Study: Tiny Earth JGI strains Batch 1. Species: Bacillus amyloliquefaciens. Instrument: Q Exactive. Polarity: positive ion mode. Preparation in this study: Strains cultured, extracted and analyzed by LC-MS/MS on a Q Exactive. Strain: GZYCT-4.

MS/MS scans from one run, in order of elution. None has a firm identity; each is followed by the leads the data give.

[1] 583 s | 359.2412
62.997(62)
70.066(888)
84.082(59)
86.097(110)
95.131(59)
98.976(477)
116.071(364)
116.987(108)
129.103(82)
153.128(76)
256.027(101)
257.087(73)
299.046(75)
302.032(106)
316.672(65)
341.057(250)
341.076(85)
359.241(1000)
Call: Tentative composition C15H31N6O4+. This spectrum alone may not be enough to confirm it. (p = 0.53).
Peak formulas, by exact mass: 359.241: C15H31N6O4+ (precursor) | 153.128: C10H17O+ | 129.103: C6H13N2O+ | 116.071: C5H10NO2+ | 86.097: C5H12N+ | 84.082: C5H10N+ | 70.066: C4H8N+

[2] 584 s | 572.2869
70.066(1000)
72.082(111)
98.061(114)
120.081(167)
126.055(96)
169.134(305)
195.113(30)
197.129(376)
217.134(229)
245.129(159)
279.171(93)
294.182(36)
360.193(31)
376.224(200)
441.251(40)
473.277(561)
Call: Low-mass fragments fit 169.134 C9H17N2O+, 126.055 C6H8NO2+, 120.081 C8H10N+, 98.061 C5H8NO+. Often a marker: 120.081 (phenylalanine immonium); isomers are possible.

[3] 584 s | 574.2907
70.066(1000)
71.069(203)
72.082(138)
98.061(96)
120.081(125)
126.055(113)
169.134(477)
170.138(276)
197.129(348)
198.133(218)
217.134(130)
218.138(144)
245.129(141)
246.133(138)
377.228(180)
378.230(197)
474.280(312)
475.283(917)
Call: Low-mass fragments fit 169.134 C9H17N2O+, 126.055 C6H8NO2+, 120.081 C8H10N+, 98.061 C5H8NO+.

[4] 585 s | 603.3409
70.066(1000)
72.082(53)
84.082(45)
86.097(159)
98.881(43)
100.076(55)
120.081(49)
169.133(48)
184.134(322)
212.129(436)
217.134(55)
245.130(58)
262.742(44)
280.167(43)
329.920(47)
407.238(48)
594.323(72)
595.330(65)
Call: Low-mass fragments fit 100.076 C5H10NO+, 86.097 C5H12N+. Often a marker: 86.097 (leucine or isoleucine immonium); isomers are possible.

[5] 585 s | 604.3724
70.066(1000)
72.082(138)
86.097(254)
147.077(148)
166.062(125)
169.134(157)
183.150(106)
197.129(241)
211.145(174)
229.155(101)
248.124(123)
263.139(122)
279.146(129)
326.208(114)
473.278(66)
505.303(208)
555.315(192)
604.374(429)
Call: Tentative composition C31H50N5O7+. (p = 0.59).
Peak formulas, by exact mass: 604.374: C31H50N5O7+ (precursor) | 505.303: C26H41N4O6+ loss of C5H9NO | 473.278: C25H37N4O5+ loss of C6H13NO2 | 326.208: C16H28N3O4+ | 263.139: C14H19N2O3+ | 248.124: C9H18N3O5+ | 229.155: C11H21N2O3+ | 211.145: C11H19N2O2+ | 197.129: C10H17N2O2+ | 183.150: C10H19N2O+ | 169.134: C9H17N2O+ | 166.062: C7H8N3O2+ | 147.077: C5H11N2O3+ | 86.097: C5H12N+ | 72.082: C4H10N+ | 70.066: C4H8N+

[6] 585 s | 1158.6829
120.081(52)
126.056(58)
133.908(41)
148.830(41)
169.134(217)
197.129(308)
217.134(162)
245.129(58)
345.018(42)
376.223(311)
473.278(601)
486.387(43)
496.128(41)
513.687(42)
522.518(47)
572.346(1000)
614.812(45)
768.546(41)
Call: Low-mass fragments fit 169.134 C9H17N2O+, 126.056 C6H8NO2+, 120.081 C8H10N+.

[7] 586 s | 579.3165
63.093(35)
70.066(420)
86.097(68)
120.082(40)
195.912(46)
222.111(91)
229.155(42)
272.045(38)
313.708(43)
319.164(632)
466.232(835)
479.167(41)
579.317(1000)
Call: Ion C30H44N4NaO6+, likely [M+Na]+ of C30H44N4O6; structure open. Another ion of the same compound would help confirm this. (p = 0.85).
Peak formulas, by exact mass: 579.317: C30H44N4NaO6+ (precursor) | 466.232: C24H33N3NaO5+ loss of C6H11NO | 319.164: C15H24N2NaO4+ | 229.155: C11H21N2O3+ | 222.111: C10H17NNaO3+ | 120.082: C8H10N+ | 86.097: C5H12N+ | 70.066: C4H8N+

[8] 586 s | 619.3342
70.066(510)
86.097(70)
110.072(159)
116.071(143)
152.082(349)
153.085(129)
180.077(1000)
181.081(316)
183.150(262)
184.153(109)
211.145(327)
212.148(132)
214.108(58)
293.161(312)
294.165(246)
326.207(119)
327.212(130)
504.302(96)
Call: Low-mass fragments fit 152.082 C7H10N3O+, 116.071 C5H10NO2+, 110.072 C5H8N3+, 86.097 C5H12N+. Often a marker: 110.072 (histidine immonium); isomers are possible.

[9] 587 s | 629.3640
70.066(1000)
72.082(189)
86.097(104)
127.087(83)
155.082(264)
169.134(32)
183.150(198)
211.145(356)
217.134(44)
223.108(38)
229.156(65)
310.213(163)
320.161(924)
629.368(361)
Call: Low-mass fragments fit 155.082 C7H11N2O2+, 127.087 C6H11N2O+, 86.097 C5H12N+.

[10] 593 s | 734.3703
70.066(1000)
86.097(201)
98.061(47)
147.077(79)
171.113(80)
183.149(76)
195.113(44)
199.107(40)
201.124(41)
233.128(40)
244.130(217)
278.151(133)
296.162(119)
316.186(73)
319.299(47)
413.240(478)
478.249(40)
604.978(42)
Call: Low-mass fragments fit 171.113 C8H15N2O2+, 147.077 C5H11N2O3+, 86.097 C5H12N+. Often a marker: 86.097 (leucine or isoleucine immonium); isomers are possible.

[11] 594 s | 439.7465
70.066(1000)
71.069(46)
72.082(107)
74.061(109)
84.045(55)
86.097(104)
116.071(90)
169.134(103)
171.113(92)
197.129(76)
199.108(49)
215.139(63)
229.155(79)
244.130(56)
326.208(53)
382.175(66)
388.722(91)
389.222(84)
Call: Low-mass fragments fit 171.113 C8H15N2O2+, 169.134 C9H17N2O+, 116.071 C5H10NO2+, 86.097 C5H12N+, 84.045 C4H6NO+.

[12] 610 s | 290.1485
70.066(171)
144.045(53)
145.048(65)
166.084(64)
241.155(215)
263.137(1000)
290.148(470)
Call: Ion C13H21N3NaO3+, likely [M+Na]+ of C13H21N3O3; structure open. (p = 0.76).
Peak formulas, by exact mass: 290.148: C13H21N3NaO3+ (precursor) | 263.137: C12H20N2NaO3+ loss of HCN | 241.155: C12H21N2O3+ loss of CNNa | 166.084: C7H13NNaO2+ loss of C6H8N2O | 144.045: C9H6NO+ loss of C4H15N2NaO2 | 70.066: C4H8N+

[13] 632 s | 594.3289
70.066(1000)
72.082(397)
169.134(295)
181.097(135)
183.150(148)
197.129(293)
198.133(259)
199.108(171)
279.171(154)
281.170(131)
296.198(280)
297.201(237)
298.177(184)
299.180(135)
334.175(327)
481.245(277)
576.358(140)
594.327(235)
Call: Tentative composition C30H45N5NaO6+. Another ion of the same compound would help confirm this. (p = 0.54).
Peak formulas, by exact mass: 594.327: C30H45N5NaO6+ (precursor) | 481.245: C24H34N4NaO5+ loss of C6H11NO | 334.175: C15H25N3NaO4+ | 299.180: C23H23+ | 298.177: C14H24N3O4+ | 296.198: C15H26N3O3+ | 279.171: C15H23N2O3+ | 199.108: C9H15N2O3+ | 198.133: C6H17N5NaO+ | 197.129: C10H17N2O2+ | 183.150: C10H19N2O+ | 181.097: C9H13N2O2+ | 169.134: C9H17N2O+ | 72.082: C4H10N+ | 70.066: C4H8N+

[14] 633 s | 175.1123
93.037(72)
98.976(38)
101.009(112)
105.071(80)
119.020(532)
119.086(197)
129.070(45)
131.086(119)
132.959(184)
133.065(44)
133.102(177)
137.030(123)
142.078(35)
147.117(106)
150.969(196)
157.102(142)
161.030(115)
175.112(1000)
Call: The ion is C12H15O+.

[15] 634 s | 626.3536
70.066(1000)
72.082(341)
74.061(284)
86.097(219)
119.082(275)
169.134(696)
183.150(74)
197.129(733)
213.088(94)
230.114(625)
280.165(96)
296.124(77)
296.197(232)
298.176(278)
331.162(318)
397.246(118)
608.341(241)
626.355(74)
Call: Low-mass fragments fit 169.134 C9H17N2O+, 119.082 C4H11N2O2+, 86.097 C5H12N+, 74.061 C3H8NO+. Often a marker: 86.097 (leucine or isoleucine immonium); isomers are possible.

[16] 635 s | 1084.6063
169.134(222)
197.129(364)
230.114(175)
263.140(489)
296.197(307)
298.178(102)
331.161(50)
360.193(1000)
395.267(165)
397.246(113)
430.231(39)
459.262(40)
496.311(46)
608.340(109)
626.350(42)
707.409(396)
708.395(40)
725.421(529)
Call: Tentatively CC(C)C(NC(=O)C(NC(=O)C1CCCN1C(=O)C(NC(=O)C(CCC(N)=O)NC(=O)C(N)C(C)O)C(C)O)C(C)C)C(=O)NC(C(=O)N1CCCC1C(=O)N1CCCC1C(=O)NC(Cc1ccccc1)C(=O)O)C(C)C or a related isomer (C52H81N11O14, [M+H]+). (p = 0.50).
Ranked candidates for C52H81N11O14 [M+H]+: CC(C)C(NC(=O)C(NC(=O)C1CCCN1C(=O)C(NC(=O)C(CCC(N)=O)NC(=O)C(N)C(C)O)C(C)O)C(C)C)C(=O)NC(C(=O)N1CCCC1C(=O)N1CCCC1C(=O)NC(Cc1ccccc1)C(=O)O)C(C)C, p=0.35 | none of these, p=0.65
Peak formulas, by exact mass: 496.311: C19H42N7O8+ | 397.246: C19H33N4O5+ | 360.193: C19H26N3O4+ | 296.197: C15H26N3O3+ | 263.140: C14H19N2O3+ | 230.114: C9H16N3O4+ | 197.129: C10H17N2O2+ | 169.134: C9H17N2O+

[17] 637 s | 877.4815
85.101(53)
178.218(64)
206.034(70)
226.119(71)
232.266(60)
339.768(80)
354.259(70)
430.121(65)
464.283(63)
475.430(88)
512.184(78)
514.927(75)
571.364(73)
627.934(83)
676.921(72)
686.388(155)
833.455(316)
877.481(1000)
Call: Ion C43H66N8NaO10+, likely [M+Na]+ of C43H66N8O10; structure open. This scan alone may not settle the call. (p = 0.87).
Ranked candidates for C43H66N8O10 [M+Na]+: CC(C)C(NC(=O)C(NC(=O)C1CCCN1C(=O)C(N)C(C)O)C(C)C)C(=O)NC(C(=O)N1CCCC1C(=O)N1CCCC1C(=O)NC(Cc1ccccc1)C(=O)O)C(C)C, p=0.39 | none of these, p=0.61
Peak formulas, by exact mass: 877.481: C43H66N8NaO10+ (precursor) | 833.455: C41H62N8NaO9+ loss of C2H4O | 512.184: C18H29N6NaO10+• | 354.259: C14H33N7NaO2+ | 226.119: C10H16N3O3+ | 85.101: C6H13+

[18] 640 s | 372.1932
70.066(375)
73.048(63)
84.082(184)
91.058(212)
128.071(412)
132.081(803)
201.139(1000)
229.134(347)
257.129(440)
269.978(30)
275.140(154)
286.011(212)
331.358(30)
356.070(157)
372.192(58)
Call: Ion C20H26N3O4+, likely [M+H]+ of C20H25N3O4; structure open. (p = 0.86).
Ranked candidates for C20H25N3O4 [M+H]+: O=C(O)C1CCCN1C(=O)C(Cc1ccccc1)N1CN2CCCC2C1=O (in silico), p=0.10 | none of these, p=0.90
Peak formulas, by exact mass: 372.192: C20H26N3O4+ (precursor) | 275.140: C15H19N2O3+ loss of C5H7NO | 257.129: C15H17N2O2+ loss of C5H9NO2 | 229.134: C14H17N2O+ loss of C6H9NO3 | 201.139: C13H17N2+ loss of C7H9NO4 | 132.081: C9H10N+ | 128.071: C6H10NO2+ | 84.082: C5H10N+ | 70.066: C4H8N+

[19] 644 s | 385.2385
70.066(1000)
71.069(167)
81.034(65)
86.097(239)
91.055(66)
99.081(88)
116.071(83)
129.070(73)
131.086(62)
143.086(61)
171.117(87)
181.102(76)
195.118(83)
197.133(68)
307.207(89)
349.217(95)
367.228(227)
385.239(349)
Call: Losses from the precursor: H2O to 367.228. Low-mass fragments fit 171.117 C13H15+, 143.086 C11H11+, 131.086 C10H11+, 129.070 C10H9+, 116.071 C5H10NO2+, 99.081 C6H11O+, 91.055 C7H7+, 86.097 C5H12N+. Often a marker: 86.097 (leucine or isoleucine immonium); isomers are possible.

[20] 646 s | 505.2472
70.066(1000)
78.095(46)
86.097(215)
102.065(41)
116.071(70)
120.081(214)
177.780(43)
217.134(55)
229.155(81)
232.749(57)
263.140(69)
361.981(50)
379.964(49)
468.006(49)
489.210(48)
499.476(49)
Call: Low-mass fragments fit 120.081 C8H10N+, 116.071 C5H10NO2+, 86.097 C5H12N+. Often a marker: 120.081 (phenylalanine immonium), 86.097 (leucine or isoleucine immonium); isomers are possible.

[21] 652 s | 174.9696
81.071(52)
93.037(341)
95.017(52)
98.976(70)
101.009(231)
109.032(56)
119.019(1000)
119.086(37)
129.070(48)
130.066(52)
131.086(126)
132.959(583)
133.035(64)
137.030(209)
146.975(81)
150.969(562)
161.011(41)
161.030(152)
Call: Probably not a sample metabolite as such: iron adduct ion, FeC4H7O4+. (p = 0.69)

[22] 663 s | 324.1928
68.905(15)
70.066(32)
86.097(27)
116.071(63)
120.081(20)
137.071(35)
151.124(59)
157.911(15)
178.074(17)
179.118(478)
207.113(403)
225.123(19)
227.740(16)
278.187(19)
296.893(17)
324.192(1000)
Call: Ion C16H26N3O4+, likely [M+H]+ of C16H25N3O4; structure open. (p = 0.74).
Peak formulas, by exact mass: 324.192: C16H26N3O4+ (precursor) | 207.113: C11H15N2O2+ loss of C5H11NO2 | 179.118: C10H15N2O+ loss of C6H11NO3 | 151.124: C9H15N2+ loss of C7H11NO4 | 137.071: C7H9N2O+ loss of C9H17NO3 | 120.081: C8H10N+ | 116.071: C5H10NO2+ | 86.097: C5H12N+ | 70.066: C4H8N+

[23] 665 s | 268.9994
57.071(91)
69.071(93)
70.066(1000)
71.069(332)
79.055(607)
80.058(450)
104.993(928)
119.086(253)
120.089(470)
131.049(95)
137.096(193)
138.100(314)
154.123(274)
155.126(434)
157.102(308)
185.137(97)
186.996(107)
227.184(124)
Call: Unassigned.

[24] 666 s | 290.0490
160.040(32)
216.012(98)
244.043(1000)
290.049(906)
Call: Ion C14H12NO4S+, likely [M+H]+ of C14H11NO4S; structure open. (p = 0.85).
Peak formulas, by exact mass: 290.049: C14H12NO4S+ (precursor) | 244.043: C13H10NO2S+ loss of CH2O2 | 216.012: C11H6NO2S+ loss of C3H6O2

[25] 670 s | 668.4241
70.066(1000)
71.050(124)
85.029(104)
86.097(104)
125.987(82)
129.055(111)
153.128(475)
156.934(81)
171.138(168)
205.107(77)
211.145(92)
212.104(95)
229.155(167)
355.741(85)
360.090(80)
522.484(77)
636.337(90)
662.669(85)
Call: The ion is C32H62NO13+. This scan alone may not settle the call. (p = 0.92).
Peak formulas, by exact mass: 205.107: C9H17O5+ | 171.138: C10H19O2+ | 153.128: C10H17O+ | 129.055: C6H9O3+ | 85.029: C4H5O2+ | 71.050: C4H7O+
